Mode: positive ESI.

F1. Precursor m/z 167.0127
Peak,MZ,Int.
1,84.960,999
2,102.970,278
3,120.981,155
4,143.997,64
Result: Likely inorganic or metal-containing ion. RT 2.3 min.

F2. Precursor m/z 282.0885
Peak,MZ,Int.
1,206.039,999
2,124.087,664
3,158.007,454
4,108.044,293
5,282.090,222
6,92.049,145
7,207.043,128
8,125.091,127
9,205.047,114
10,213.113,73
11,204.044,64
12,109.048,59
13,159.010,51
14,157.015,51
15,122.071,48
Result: Small ions: 124.087 C6H10N3+, 108.044 C6H6NO+, 92.049 C6H6N+. No formula scored well. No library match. RT 2.3 min.

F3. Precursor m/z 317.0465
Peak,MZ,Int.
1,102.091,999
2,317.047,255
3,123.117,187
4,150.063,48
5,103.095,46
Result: Small ions: 102.091 C5H12NO+. No formula scored well. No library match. RT 2.3 min.
